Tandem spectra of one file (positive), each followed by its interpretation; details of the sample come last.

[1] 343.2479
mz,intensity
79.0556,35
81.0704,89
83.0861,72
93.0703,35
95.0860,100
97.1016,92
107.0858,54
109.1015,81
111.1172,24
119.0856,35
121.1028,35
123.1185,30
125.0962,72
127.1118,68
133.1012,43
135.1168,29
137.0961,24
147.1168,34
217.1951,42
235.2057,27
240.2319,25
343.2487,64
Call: Likely formula C19H34O5 ([M+H]+, ion C19H35O5+). A better scan would help confirm this. RT = 5.0 min.
Assigned peaks: 343.2487 C19H35O5+ (precursor); 235.2057 C16H27O+; 217.1951 C16H25+; 147.1168 C11H15+; 137.0961 C9H13O+; 135.1168 C10H15+; 133.1012 C10H13+; 127.1118 C8H15O+; 119.0856 C9H11+; 111.1172 C8H15+; 109.1015 C8H13+; 107.0858 C8H11+; 97.1016 C7H13+; 95.0860 C7H11+; 93.0703 C7H9+; 83.0861 C6H11+; 81.0704 C6H9+

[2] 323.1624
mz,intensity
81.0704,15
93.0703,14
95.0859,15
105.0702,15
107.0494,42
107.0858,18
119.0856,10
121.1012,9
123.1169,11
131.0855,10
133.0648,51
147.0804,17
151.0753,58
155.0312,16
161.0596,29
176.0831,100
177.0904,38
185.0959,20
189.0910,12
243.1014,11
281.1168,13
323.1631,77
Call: Neutral losses: C3H6 to 281.1168. Fragments with one fitting formula: 131.0855 C10H11+, 123.1169 C9H15+, 121.1012 C9H13+, 119.0856 C9H11+, 107.0858 C8H11+, 107.0494 C7H7O+, 105.0702 C8H9+, 95.0859 C7H11+, 93.0703 C7H9+, 81.0704 C6H9+. Formula candidates: C14H28O6P+ (88% of fragment height). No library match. RT = 5.0 min

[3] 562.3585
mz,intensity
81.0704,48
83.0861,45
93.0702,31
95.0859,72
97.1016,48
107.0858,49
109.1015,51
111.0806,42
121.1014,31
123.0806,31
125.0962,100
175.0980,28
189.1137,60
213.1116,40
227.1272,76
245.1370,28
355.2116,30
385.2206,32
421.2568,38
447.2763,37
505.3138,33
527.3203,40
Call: Ion formula probably C28H52NO10+. RT = 5.0 min.
Assigned peaks: 527.3203 C28H47O9+ (H2O + NH3 lost); 447.2763 C26H39O6+; 385.2206 C20H33O7+; 355.2116 C19H31O6+; 227.1272 C12H19O4+; 213.1116 C11H17O4+; 121.1014 C9H13+; 111.0806 C7H11O+; 109.1015 C8H13+; 107.0858 C8H11+; 97.1016 C7H13+; 95.0859 C7H11+; 93.0702 C7H9+; 83.0861 C6H11+; 81.0704 C6H9+

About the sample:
Study organism: Bike
MS platform: Q Exactive
Study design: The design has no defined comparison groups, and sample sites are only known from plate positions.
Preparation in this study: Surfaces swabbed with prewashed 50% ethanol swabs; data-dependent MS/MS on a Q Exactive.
Material: swab of bike, helmet or lock surface
Extract: 50% ethanol swab
Setting: bike and helmet surfaces
Study: Wide MS Course Human Habitat Group 1
